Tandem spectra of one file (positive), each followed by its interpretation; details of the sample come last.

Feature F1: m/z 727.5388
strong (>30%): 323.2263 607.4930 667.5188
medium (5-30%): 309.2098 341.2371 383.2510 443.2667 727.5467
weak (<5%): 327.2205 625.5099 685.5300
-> Losses from the precursor: C2H4O2 to 667.5188. Candidate ion formulas, none certain: C40H76N2O7P+ (98% of fragment height). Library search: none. It comes off at 192 s.

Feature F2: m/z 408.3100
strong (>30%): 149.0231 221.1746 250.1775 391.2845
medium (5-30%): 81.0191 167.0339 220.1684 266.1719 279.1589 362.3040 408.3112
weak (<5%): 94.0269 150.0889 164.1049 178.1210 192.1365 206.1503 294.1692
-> C24H42NO4+; most likely C24H38O4 as [M+NH4]+. No structure assigned. Estimated probability 0.85. It comes off at 196 s.
Possible structures for C24H38O4 [M+NH4]+ (probability): Bis(2-ethylhexyl) terephthalate, CCCCC(CC)COC(=O)c1ccc(C(=O)OCC(CC)CCCC)cc1: 30% | bis(2-ethylhexyl) benzene-1,3-dicarboxylate, CCCCC(CC)COC(=O)c1cccc(C(=O)OCC(CC)CCCC)c1: 9% | dioctyl benzene-1,4-dicarboxylate, CCCCCCCCOC(=O)c1ccc(C(=O)OCCCCCCCC)cc1: 6% | bis(6-methylheptyl) benzene-1,3-dicarboxylate, CC(C)CCCCCOC(=O)c1cccc(C(=O)OCCCCCC(C)C)c1: 4% | dioctyl benzene-1,3-dicarboxylate, CCCCCCCCOC(=O)c1cccc(C(=O)OCCCCCCCC)c1: 4% | not listed: 47%
Peaks: 408.3112: precursor | 391.2845: C24H39O4+ (loss of NH3) | 362.3040: C23H40NO2+ (loss of CH2O2) | 279.1589: C16H23O4+ | 221.1746: C11H25O4+ | 220.1684: C14H22NO+ | 167.0339: C8H7O4+ | 149.0231: C8H5O3+ | 81.0191: CH5O4+

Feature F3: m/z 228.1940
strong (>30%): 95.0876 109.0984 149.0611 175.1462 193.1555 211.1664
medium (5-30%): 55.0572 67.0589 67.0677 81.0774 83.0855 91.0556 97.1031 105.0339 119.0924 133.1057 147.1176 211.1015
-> Losses from the precursor: NH3 to 211.1664, H2O + NH3 to 193.1555. Small ions: 83.0855 C6H11+. No formula scored well. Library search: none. It comes off at 197 s.

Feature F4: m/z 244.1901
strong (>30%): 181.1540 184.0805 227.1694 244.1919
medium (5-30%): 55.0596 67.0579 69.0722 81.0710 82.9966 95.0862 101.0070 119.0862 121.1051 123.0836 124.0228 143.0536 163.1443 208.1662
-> Small ions: 95.0862 C7H11+. No formula scored well. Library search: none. It comes off at 198 s.

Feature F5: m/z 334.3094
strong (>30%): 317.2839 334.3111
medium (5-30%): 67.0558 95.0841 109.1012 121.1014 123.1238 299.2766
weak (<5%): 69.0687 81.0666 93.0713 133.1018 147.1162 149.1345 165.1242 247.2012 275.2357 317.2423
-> Composition C22H40NO+; not identified further. It comes off at 198 s.

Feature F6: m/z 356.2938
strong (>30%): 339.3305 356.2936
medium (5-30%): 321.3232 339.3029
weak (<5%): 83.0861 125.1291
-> Composition C22H39NNaO+; not identified further. Another ion of the same compound would help confirm this. It comes off at 198 s.

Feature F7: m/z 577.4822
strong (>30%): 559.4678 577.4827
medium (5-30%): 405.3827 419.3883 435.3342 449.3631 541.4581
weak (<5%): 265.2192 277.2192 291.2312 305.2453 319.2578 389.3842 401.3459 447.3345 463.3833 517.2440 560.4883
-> Candidate ion formulas, none certain: C31H65N2O7+ (58% of fragment height). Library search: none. It comes off at 199 s.

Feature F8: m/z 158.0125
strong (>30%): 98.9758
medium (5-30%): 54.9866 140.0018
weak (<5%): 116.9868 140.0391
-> Likely inorganic or metal-containing ion. Estimated probability 0.80. It comes off at 205 s.

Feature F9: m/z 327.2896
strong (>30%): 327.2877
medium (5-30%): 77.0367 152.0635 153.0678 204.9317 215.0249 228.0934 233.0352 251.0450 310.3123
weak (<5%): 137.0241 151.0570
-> Ion formula probably C20H39O3+. This spectrum alone may not be enough to confirm it. It comes off at 206 s.

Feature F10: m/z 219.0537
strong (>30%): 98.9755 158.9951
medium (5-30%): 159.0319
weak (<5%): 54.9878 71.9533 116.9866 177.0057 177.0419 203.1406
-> Likely metal adduct ion. Estimated probability 0.60. It comes off at 214 s.

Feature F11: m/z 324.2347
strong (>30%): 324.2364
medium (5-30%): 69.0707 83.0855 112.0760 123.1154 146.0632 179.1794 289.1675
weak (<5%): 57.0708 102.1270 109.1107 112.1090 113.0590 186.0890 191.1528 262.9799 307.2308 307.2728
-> Ion formula probably C19H34NOS+. Estimated probability 0.51. It comes off at 214 s.
Peaks: 324.2364: precursor | 179.1794: C13H23+ | 146.0632: C6H12NOS+ | 112.0760: C6H10NO+ | 102.1270: C6H16N+ | 83.0855: C6H11+ | 69.0707: C5H9+

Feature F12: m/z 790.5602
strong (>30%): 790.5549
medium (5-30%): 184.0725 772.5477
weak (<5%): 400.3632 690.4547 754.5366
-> C42H81NO10P+; most likely C42H80NO10P as [M+H]+. No structure assigned. Class: Glycerophospholipids. Estimated probability 0.72. It comes off at 223 s.
Peaks: 790.5549: precursor | 772.5477: C42H79NO9P+ (loss of H2O) | 184.0725: C5H15NO4P+

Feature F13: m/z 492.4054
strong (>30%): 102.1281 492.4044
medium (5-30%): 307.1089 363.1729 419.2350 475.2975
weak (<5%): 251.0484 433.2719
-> Small ions: 102.1281 C6H16N+. Candidate ion formulas, none certain: C30H54NO4+ (44% of fragment height). The first would be C30H53NO4 as [M+H]+. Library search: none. It comes off at 228 s.

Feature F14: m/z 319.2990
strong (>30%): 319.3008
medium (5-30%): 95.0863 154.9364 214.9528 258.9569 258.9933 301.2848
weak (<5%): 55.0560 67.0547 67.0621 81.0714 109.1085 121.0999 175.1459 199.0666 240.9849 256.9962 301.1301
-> Ion formula probably C22H39O+. Another ion of the same compound would help confirm this. It comes off at 232 s.

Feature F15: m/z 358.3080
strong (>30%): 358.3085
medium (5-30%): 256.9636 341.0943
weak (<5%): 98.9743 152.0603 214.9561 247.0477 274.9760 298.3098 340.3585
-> Composition C22H41NNaO+; not identified further. Another ion of the same compound would help confirm this. It comes off at 233 s.

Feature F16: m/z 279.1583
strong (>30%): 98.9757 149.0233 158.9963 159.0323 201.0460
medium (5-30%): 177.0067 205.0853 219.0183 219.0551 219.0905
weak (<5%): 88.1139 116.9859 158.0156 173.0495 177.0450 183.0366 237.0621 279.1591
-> Reads as calcium adduct ion (CaC10H27N2O4+). Estimated probability 0.73. It comes off at 239 s.

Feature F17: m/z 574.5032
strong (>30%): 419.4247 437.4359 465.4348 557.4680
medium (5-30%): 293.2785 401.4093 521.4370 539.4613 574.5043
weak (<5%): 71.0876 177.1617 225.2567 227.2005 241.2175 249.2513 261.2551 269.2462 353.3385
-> Candidate ion formulas, none certain: C33H68NO6+ (43% of fragment height). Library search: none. It comes off at 252 s.

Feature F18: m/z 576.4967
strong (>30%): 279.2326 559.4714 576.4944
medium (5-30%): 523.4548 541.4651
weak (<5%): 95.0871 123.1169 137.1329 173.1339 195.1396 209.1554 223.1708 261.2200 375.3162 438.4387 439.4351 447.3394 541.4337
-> Losses from the precursor: NH3 to 559.4714. Candidate ion formulas, none certain: C36H66NO4+ (56% of fragment height). The first would be C36H62O4 as [M+NH4]+. Assuming C36H66NO4+: main product ions: 559.4714 C36H63O4+, 541.4651 C36H61O3+, 279.2326 C18H31O2+, 137.1329 C10H17+. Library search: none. It comes off at 252 s.

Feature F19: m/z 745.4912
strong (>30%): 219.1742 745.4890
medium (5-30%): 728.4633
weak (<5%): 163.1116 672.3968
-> [M+NH4]+ of C44H61N3O6; best candidate, uncertain: CC(C)(C)c1cc(Cn2c(=O)n(Cc3cc(C(C)(C)C)c(O)c(C(C)(C)C)c3)c(=O)n(Cc3cc(C(C)(C)C)c(O)c(C(C)(C)C)c3)c2=O)ccc1O. Estimated probability 0.67. It comes off at 256 s.
Possible structures for C44H61N3O6 [M+NH4]+ (probability): CC(C)(C)c1cc(Cn2c(=O)n(Cc3cc(C(C)(C)C)c(O)c(C(C)(C)C)c3)c(=O)n(Cc3cc(C(C)(C)C)c(O)c(C(C)(C)C)c3)c2=O)ccc1O: 67% | not listed: 33%
Peaks: 745.4890: precursor | 728.4633: C44H62N3O6+ (loss of NH3) | 219.1742: C15H23O+ | 163.1116: C11H15O+

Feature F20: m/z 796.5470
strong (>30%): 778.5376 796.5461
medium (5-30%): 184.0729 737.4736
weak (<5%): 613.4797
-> C44H79NO9P+; most likely C44H78NO9P as [M+H]+. No structure assigned. Estimated probability 0.76. It comes off at 264 s.
Peaks: 796.5461: precursor | 778.5376: C44H77NO8P+ (loss of H2O) | 737.4736: C41H70O9P+ (loss of C3H9N) | 184.0729: C5H15NO4P+

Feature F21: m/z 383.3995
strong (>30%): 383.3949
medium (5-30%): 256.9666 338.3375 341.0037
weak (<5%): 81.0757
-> C24H51N2O+; most likely C24H50N2O as [M+H]+. No structure assigned. It comes off at 271 s.

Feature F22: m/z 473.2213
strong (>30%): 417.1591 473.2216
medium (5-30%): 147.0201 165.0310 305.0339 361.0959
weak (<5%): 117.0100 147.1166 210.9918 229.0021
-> Losses from the precursor: C4H8 to 417.1591. Candidate ion formulas, none certain: C23H39O6P2+ (97% of fragment height). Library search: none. It comes off at 276 s.

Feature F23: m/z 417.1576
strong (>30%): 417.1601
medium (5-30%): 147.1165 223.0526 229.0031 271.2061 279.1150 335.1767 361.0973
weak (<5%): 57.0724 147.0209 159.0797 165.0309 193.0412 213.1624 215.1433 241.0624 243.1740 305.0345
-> Likely CC(C)(C)c1ccc(OP2OCC3(COP(O)OC3)CO2)c(C(C)(C)C)c1 (C19H30O6P2, [M+H]+). Estimated probability 0.79. It comes off at 278 s.
Possible structures for C19H30O6P2 [M+H]+ (probability): CC(C)(C)c1ccc(OP2OCC3(COP(O)OC3)CO2)c(C(C)(C)C)c1: 79% | not listed: 21%
Peaks: 417.1601: precursor | 361.0973: C15H23O6P2+ (loss of C4H8) | 335.1767: C19H28O3P+ (loss of H3O3P) | 305.0345: C11H15O6P2+ | 279.1150: C15H20O3P+ | 243.1740: C17H23O+ | 229.0031: C5H11O6P2+ (piece *OP1OCC2(COP(O)OC2)CO1) | 223.0526: C11H12O3P+ | 215.1433: C15H19O+ | 159.0797: C11H11O+ | 147.1165: C11H15+ | 147.0209: C5H8O3P+

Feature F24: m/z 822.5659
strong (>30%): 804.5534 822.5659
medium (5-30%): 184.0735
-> Probably PC 38:6;O, C46H80NO9P, as [M+H]+. Estimated probability 0.83. It comes off at 280 s.
Peaks: 822.5659: precursor | 804.5534: C46H79NO8P+ (loss of H2O) | 184.0735: C5H15NO4P+

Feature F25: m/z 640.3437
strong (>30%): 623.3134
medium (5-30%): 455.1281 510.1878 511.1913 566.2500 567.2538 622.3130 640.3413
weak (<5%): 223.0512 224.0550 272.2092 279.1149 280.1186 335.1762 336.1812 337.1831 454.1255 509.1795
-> Candidate ion formulas, none certain: C27H56NNaO12P+ (80% of fragment height). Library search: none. It comes off at 283 s.

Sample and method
Run type: pooled QC
Method: positive mode
Dataset: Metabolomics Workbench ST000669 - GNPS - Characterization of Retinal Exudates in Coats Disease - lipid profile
